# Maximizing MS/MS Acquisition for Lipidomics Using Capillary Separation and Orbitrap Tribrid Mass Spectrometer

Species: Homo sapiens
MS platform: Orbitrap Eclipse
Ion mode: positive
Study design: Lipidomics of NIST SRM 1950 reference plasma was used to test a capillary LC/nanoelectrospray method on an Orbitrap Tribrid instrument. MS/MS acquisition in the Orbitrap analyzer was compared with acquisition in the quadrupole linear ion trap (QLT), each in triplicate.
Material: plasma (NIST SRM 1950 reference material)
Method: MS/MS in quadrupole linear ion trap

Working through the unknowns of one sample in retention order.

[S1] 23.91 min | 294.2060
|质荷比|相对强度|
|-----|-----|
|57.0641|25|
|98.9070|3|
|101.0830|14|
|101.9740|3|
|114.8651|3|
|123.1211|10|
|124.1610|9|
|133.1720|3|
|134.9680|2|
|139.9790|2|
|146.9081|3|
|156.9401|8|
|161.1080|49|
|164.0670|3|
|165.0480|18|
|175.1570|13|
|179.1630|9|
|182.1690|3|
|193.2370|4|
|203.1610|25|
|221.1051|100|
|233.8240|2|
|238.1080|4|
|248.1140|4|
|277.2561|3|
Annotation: Tentative composition C17H28NO3+.

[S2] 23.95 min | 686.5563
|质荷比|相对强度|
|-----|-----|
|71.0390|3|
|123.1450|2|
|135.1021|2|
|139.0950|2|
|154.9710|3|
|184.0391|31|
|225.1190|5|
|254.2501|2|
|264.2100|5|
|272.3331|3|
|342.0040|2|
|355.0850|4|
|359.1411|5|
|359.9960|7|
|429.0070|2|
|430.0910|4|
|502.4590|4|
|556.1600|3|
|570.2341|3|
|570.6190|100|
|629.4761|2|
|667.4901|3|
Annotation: Tentative composition C39H76NO8+. Much of the strong signal is not assigned to this ion.

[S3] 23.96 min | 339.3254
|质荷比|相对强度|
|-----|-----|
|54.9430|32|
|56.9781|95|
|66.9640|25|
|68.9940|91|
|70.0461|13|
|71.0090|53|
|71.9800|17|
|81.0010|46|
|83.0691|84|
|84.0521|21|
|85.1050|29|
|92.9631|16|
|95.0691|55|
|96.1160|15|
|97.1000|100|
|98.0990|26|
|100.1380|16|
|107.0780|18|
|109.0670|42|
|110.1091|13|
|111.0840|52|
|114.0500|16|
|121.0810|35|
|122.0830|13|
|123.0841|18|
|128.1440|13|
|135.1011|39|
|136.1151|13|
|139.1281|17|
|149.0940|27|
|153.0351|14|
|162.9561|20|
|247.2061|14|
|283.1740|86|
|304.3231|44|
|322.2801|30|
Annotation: Unknown.

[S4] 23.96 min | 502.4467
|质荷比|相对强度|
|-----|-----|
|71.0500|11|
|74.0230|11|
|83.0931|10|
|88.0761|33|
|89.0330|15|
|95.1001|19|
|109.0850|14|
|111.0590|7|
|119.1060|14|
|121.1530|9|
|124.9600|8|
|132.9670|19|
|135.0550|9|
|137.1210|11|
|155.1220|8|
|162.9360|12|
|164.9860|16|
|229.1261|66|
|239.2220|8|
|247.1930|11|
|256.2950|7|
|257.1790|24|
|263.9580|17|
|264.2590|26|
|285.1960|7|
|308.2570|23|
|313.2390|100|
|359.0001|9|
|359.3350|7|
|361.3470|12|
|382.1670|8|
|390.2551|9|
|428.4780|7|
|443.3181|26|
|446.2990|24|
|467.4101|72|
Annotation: Tentative composition C29H60NO5+.

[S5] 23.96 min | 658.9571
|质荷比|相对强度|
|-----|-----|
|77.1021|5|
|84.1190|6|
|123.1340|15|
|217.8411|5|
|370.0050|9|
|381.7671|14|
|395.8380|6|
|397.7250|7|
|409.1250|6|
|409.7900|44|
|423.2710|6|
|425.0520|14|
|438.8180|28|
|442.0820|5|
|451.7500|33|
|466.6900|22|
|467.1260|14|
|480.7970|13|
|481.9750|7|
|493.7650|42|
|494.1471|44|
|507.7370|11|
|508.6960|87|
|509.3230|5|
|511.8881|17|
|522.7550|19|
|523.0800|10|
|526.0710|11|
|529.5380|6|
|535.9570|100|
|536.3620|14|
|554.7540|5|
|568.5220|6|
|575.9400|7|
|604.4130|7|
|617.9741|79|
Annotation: Likely inorganic or metal-containing ion.

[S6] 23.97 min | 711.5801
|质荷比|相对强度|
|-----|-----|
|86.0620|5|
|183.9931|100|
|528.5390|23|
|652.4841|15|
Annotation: Tentative composition C41H80N2O5P+. This scan alone may not settle the call.

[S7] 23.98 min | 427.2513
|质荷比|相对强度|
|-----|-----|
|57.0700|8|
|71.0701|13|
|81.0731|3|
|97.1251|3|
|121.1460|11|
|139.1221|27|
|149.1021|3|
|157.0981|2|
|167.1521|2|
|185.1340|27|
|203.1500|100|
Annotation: Not annotated.

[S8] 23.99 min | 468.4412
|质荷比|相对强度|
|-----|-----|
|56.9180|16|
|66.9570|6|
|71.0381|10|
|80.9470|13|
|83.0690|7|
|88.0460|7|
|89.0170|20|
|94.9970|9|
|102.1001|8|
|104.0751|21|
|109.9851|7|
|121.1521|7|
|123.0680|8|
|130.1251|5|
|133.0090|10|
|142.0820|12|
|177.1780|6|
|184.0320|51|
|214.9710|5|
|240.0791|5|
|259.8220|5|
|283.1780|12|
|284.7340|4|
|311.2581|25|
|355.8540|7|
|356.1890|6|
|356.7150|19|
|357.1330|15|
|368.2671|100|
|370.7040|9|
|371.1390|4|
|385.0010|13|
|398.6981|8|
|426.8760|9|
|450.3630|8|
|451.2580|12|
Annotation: Tentative composition C29H58NO3+.

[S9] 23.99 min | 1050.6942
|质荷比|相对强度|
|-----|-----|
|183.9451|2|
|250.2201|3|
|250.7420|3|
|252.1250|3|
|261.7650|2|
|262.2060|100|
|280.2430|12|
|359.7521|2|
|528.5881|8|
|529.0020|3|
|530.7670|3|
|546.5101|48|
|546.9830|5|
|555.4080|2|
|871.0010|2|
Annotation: Tentative composition C54H100NO18+. This scan alone may not settle the call. Much of the strong signal is not assigned to this ion.

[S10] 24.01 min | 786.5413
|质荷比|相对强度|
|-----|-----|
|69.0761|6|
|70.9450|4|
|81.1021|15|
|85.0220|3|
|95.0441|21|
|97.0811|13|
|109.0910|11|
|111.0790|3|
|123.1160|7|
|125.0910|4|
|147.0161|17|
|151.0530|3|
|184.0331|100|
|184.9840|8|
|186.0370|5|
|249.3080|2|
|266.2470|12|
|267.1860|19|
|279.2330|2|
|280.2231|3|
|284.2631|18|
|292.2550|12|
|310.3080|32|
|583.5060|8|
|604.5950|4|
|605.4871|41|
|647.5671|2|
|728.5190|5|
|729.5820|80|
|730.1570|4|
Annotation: Tentative composition C44H78NNaO7P+. This scan alone may not settle the call.

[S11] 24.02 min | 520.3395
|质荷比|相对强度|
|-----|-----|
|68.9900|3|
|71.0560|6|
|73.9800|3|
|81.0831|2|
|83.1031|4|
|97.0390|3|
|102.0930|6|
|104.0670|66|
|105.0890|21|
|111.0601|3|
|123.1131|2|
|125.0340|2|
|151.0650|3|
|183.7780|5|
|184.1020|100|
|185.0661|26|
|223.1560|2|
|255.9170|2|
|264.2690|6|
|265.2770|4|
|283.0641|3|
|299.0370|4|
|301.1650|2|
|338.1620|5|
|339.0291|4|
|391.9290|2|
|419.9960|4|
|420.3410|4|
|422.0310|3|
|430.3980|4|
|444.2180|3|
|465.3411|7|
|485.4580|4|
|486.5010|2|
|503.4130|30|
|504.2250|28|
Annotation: Composition C26H51NO7P+; not identified further. This scan alone may not settle the call.

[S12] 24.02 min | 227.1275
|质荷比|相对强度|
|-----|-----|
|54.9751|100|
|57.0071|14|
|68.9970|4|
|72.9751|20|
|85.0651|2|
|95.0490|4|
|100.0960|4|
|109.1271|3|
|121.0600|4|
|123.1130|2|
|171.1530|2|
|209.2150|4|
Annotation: Tentative composition C12H19O4+. This scan alone may not settle the call. Much of the strong signal is not assigned to this ion.

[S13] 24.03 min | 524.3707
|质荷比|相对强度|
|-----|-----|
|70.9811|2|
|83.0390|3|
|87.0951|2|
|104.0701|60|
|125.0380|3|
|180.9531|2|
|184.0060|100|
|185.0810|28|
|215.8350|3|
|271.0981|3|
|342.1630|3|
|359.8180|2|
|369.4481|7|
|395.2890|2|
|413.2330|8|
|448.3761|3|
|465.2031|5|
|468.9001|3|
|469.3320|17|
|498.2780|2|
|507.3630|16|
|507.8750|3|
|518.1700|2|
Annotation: Tentative composition C26H55NO7P+.

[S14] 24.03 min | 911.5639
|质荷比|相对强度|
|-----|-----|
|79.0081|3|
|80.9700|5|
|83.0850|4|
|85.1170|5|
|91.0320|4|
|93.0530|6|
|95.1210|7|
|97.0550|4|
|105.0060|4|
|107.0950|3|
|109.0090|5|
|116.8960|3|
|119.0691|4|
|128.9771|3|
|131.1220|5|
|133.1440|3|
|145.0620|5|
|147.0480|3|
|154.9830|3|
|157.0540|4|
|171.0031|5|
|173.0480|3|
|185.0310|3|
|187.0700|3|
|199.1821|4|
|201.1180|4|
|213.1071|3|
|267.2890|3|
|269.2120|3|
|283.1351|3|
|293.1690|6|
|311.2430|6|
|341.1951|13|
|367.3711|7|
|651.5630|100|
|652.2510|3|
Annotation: Tentative composition C49H84O13P+. This scan alone may not settle the call.
Peak assignments: 83.0850: C6H11+; 341.1951: C18H29O6+

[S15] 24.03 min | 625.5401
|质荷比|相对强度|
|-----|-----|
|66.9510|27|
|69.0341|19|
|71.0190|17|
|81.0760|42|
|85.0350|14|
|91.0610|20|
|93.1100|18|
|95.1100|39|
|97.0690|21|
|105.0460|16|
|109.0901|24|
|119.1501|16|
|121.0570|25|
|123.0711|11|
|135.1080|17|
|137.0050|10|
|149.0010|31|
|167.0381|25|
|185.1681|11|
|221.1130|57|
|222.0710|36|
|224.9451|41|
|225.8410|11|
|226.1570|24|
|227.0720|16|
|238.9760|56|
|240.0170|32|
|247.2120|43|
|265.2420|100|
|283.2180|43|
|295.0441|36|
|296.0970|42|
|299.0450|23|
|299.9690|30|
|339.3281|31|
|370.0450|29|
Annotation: Tentative composition C38H73O6+. This ion alone may not settle the call. Much of the strong signal is not assigned to this ion.

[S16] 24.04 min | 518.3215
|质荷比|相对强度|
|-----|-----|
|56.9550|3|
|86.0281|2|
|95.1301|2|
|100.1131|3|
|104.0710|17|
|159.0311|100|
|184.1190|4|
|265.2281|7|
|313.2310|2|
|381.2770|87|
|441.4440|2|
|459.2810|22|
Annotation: Tentative composition C24H50NNaO7P+. This ion alone may not settle the call.
